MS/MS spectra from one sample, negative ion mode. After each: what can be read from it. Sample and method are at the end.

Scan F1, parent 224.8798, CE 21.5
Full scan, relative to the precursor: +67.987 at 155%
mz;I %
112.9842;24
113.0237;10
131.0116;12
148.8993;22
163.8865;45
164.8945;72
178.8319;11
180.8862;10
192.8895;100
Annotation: Reads as inorganic or metal-containing ion. tR 31.4 min.

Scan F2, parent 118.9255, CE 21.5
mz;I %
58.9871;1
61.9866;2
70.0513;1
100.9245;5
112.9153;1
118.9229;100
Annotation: Reads as inorganic or metal-containing ion. The spectrum may be mixed. tR 31.4 min.

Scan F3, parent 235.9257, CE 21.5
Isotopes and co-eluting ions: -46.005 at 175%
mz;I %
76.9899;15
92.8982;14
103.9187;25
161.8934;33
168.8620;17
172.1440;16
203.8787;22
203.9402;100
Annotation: Reads as inorganic or metal-containing ion. tR 31.4 min.

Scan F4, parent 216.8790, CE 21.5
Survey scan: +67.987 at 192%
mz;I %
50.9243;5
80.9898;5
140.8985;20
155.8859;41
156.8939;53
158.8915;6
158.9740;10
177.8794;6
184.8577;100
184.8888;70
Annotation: Reads as inorganic or metal-containing ion. tR 31.4 min.

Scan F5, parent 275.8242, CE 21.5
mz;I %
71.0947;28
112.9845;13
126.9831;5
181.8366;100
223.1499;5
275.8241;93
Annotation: Reads as inorganic or metal-containing ion. tR 31.4 min.

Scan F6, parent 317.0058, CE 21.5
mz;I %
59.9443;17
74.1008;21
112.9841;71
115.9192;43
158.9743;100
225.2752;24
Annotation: Reads as inorganic or metal-containing ion. A better scan would help confirm this. tR 31.4 min.

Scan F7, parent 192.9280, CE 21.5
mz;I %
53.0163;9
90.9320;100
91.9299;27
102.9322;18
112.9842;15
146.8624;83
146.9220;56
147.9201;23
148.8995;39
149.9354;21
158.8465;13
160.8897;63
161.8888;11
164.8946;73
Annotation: Reads as inorganic or metal-containing ion. The spectrum may be mixed. tR 31.4 min.

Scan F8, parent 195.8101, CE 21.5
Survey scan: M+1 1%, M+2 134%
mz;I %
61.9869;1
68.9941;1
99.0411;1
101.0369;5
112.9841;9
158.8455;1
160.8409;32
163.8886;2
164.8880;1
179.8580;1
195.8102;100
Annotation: Reads as inorganic or metal-containing ion. tR 31.5 min.

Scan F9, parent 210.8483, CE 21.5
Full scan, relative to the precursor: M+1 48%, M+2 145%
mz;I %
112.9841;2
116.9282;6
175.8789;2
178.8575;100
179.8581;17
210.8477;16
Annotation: Reads as inorganic or metal-containing ion. tR 31.5 min.

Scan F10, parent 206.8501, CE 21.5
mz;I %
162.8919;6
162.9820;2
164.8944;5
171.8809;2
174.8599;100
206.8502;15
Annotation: Reads as inorganic or metal-containing ion. tR 31.5 min.

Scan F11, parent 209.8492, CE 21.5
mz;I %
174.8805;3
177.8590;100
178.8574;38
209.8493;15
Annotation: Reads as inorganic or metal-containing ion. tR 31.5 min.

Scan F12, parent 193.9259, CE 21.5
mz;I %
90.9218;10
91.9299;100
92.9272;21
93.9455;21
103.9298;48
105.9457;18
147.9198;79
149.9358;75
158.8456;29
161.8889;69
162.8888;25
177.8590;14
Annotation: Reads as inorganic or metal-containing ion. The spectrum may be mixed. tR 31.5 min.

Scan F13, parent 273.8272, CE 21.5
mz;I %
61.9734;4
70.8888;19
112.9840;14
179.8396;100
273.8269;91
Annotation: Reads as inorganic or metal-containing ion. A better scan would help confirm this. tR 31.5 min.

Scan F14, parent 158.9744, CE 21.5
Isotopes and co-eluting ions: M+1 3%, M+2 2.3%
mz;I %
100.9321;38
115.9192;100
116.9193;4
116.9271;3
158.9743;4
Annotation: Reads as inorganic or metal-containing ion. tR 31.5 min.

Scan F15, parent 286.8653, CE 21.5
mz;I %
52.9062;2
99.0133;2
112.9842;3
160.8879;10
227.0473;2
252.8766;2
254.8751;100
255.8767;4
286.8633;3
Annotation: Reads as inorganic or metal-containing ion. A better scan would help confirm this. tR 31.5 min.

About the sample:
Organism or sample type: Solanum lycopersicum
Instrument: Thermo Q Exactive Plus Orbitrap
Strain: Moneymaker
Material: roots
Method: C30 reversed phase, negative mode
Treatment: control (no waterlogging)
Extract: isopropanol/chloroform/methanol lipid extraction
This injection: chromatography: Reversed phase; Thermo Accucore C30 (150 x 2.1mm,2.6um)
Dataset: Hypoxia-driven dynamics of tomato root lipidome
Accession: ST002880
